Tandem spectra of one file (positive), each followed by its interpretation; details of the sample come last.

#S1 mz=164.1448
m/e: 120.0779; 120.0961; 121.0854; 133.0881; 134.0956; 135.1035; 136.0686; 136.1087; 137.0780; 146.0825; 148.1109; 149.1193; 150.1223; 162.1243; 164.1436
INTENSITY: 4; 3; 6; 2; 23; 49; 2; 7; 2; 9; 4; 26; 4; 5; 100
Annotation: C11H18N+; most likely C11H17N as [M+H]+. No structure assigned. It comes off at 13.0 min.
Fragment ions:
- 164.1436 = C11H18N+ (precursor)
- 148.1109 = C10H14N+ loss of CH4
- 134.0956 = C9H12N+ loss of C2H6

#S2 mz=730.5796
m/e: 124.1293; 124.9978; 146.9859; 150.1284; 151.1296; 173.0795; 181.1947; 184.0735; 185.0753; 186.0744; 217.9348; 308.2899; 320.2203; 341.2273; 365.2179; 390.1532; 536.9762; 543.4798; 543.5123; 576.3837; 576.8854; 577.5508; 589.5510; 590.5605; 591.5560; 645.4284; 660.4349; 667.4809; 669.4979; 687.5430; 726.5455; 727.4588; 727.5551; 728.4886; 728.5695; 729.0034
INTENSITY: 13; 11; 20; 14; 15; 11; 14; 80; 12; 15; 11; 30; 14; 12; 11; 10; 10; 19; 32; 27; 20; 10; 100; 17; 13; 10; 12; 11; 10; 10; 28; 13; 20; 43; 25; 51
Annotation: Likely the lipid PE O-36:2 (C41H80NO7P, [M+H]+). It comes off at 13.1 min.

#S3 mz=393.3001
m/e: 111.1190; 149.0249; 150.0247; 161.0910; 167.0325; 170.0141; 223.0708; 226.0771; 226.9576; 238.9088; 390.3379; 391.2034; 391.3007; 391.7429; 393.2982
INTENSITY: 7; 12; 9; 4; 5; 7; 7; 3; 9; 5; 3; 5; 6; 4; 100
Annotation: Tentative composition C22H42NaO4+. A better scan would help confirm this. It comes off at 13.3 min.

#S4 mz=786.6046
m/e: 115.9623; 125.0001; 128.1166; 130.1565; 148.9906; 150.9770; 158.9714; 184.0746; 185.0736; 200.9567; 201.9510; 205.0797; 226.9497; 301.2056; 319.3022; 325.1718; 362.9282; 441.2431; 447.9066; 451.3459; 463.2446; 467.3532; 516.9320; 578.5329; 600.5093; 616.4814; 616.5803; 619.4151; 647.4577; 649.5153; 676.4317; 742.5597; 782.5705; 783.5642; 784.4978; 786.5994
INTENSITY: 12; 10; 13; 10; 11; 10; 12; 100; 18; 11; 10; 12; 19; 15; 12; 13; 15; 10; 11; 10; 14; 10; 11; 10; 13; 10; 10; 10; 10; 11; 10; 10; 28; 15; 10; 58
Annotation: Tentative composition C44H85NO8P+. Class: Glycerophospholipids. It comes off at 13.4 min.
Fragment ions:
- 786.5994 = C44H85NO8P+ (precursor)
- 647.4577 = C35H68O8P+ loss of C9H17N
- 600.5093 = C35H71NO4P+ loss of C9H14O4
- 463.2446 = C22H40O8P+
- 451.3459 = C27H47O5+
- 319.3022 = C22H39O+
- 150.9770 = C3H4O5P+
- 125.0001 = C2H6O4P+

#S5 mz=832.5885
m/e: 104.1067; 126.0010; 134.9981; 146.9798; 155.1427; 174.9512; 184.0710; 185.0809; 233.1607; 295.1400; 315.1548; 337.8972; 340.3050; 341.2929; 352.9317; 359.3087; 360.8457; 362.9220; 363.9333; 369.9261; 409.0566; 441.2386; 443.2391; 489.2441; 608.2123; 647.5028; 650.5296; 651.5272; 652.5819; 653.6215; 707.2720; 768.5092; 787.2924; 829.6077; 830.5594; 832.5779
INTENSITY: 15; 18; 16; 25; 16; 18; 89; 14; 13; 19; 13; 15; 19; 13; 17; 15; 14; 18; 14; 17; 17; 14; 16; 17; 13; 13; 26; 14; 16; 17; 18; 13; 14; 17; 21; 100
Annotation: Tentatively the lipid PC 40:7 (C48H82NO8P, [M+H]+). It comes off at 12.7 min.

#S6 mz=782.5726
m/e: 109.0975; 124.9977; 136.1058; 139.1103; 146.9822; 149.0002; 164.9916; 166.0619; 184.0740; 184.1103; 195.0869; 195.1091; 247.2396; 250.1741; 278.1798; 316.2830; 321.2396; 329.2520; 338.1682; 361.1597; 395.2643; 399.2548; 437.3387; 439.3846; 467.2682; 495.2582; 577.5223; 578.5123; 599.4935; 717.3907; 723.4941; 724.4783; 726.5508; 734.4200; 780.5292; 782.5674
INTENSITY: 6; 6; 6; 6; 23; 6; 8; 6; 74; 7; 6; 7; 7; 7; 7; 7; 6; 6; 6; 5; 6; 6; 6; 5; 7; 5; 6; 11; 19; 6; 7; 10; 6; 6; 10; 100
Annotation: Likely the lipid PC 36:4 (C44H80NO8P, [M+H]+). It comes off at 13.1 min.
Fragment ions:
- 782.5674 = C44H81NO8P+ (precursor)
- 723.4941 = C41H72O8P+ loss of C3H9N
- 578.5123 = C36H68NO4+
- 577.5223 = C37H69O4+
- 437.3387 = C23H50O5P+
- 321.2396 = C20H33O3+
- 316.2830 = C18H38NO3+
- 247.2396 = C18H31+
- 166.0619 = C5H13NO3P+
- 149.0002 = C4H6O4P+
- 146.9822 = C4H4O4P+
- 139.1103 = C9H15O+
- 124.9977 = C2H6O4P+

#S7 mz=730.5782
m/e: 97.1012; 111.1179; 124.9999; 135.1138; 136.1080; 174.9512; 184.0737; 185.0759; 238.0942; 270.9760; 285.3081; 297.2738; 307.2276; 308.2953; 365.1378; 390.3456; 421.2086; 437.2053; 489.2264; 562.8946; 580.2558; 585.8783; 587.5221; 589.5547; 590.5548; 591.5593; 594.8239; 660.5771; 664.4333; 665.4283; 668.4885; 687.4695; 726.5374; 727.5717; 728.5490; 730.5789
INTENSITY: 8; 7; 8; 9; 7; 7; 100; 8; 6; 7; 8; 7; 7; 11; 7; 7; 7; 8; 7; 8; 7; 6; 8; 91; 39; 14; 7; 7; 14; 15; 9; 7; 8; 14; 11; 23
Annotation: Tentative composition C41H81NO7P+. Class: Glycerophospholipids. It comes off at 12.9 min.
Fragment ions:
- 730.5789 = C41H81NO7P+ (precursor)
- 589.5547 = C39H73O3+ loss of C2H8NO4P
- 308.2953 = C20H38NO+
- 307.2276 = C19H31O3+
- 124.9999 = C2H6O4P+
- 111.1179 = C8H15+
- 97.1012 = C7H13+

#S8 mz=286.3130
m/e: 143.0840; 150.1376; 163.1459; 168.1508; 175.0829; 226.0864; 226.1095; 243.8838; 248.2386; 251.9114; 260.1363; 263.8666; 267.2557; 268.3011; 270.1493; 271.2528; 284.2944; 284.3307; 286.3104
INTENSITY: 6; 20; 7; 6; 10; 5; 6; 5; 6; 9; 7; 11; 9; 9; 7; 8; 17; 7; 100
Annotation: Tentative composition C18H40NO+. A better scan would help confirm this. It comes off at 12.6 min.

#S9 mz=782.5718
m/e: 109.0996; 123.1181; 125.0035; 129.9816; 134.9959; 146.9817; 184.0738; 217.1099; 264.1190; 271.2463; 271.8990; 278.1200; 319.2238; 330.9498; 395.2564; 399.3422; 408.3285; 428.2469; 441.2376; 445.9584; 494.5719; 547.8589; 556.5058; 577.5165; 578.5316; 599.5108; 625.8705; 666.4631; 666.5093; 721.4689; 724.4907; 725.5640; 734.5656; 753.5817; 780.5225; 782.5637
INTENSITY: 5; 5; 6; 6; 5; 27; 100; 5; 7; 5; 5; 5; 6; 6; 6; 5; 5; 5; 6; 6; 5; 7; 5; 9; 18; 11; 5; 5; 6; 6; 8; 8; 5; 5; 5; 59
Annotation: Likely the lipid PC 36:4 (C44H80NO8P, [M+H]+). It comes off at 13.0 min.
Fragment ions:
- 782.5637 = C44H81NO8P+ (precursor)
- 724.4907 = C40H71NO8P+ loss of C4H10
- 666.4631 = C41H65NO4P+ loss of C3H16O4
- 577.5165 = C37H69O4+
- 441.2376 = C23H38O6P+
- 319.2238 = C20H31O3+
- 123.1181 = C9H15+
- 109.0996 = C8H13+

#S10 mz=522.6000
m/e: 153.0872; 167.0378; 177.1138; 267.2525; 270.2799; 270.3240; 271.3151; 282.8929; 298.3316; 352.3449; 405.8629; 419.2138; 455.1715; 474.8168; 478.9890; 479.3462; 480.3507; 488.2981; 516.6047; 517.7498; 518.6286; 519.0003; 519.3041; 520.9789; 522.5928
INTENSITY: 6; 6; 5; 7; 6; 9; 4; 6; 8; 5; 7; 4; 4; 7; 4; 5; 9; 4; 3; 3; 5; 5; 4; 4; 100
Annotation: Tentative composition C36H76N+. A better scan would help confirm this. It comes off at 13.1 min.

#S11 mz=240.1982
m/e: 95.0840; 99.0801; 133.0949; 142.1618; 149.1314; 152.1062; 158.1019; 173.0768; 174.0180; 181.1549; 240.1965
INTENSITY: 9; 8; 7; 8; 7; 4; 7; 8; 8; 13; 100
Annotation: Tentative composition C14H26NO2+. A better scan would help confirm this. It comes off at 13.0 min.

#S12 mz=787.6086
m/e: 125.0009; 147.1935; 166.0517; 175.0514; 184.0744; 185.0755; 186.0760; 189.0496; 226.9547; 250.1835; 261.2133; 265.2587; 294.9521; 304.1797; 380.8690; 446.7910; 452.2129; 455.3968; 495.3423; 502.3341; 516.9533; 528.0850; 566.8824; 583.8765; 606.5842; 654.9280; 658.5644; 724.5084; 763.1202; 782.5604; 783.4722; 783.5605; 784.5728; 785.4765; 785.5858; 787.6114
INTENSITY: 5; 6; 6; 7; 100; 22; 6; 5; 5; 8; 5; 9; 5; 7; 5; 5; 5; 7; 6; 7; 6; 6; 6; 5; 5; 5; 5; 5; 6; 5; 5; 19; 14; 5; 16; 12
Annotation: Tentative composition C44H85NO8P+. The selected precursor is its M+1 isotope peak. It comes off at 12.7 min.

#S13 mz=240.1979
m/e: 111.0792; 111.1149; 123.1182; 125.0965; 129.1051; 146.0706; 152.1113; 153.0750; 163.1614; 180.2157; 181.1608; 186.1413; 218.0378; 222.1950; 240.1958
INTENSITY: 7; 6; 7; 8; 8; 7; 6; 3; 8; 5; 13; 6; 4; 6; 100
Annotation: Tentative composition C14H26NO2+. A better scan would help confirm this. It comes off at 13.4 min.

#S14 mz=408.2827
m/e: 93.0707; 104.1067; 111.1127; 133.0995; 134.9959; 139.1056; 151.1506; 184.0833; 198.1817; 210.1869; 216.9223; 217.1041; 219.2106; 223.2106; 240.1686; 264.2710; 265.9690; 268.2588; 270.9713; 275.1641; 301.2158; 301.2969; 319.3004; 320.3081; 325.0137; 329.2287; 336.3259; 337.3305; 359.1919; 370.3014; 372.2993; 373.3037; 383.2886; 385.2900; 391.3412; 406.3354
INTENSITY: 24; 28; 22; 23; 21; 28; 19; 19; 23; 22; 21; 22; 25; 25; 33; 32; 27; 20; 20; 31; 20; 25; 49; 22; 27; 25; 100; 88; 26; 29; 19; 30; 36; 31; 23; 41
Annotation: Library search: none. Formula: undetermined. By mass alone: 104.1067 C5H14NO+, 93.0707 C7H9+. It comes off at 13.0 min.

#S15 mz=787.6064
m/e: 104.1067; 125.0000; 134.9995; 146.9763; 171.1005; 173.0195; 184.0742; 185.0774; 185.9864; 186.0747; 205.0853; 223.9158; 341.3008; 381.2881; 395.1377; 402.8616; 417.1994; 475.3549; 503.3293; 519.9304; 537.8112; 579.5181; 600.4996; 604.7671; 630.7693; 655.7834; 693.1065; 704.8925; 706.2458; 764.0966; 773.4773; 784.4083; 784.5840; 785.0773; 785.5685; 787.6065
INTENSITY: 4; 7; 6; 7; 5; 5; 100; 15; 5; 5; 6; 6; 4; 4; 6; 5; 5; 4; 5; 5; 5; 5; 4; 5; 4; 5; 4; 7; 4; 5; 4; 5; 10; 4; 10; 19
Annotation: Tentative composition C44H85NO8P+. The selected precursor is its M+1 isotope peak. It comes off at 12.6 min.

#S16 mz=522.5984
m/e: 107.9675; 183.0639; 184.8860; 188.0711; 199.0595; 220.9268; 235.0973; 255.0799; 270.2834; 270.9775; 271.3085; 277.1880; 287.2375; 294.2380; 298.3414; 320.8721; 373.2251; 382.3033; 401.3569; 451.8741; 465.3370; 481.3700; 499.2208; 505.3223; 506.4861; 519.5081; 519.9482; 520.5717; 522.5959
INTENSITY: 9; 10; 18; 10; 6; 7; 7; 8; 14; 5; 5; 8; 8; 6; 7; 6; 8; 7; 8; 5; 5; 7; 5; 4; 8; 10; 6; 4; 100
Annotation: Tentative composition C36H76N+. A better scan would help confirm this. It comes off at 12.9 min.

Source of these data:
Source: Streptococcus sp. C150
MS platform: maXis
Material: biofilm extract
Study: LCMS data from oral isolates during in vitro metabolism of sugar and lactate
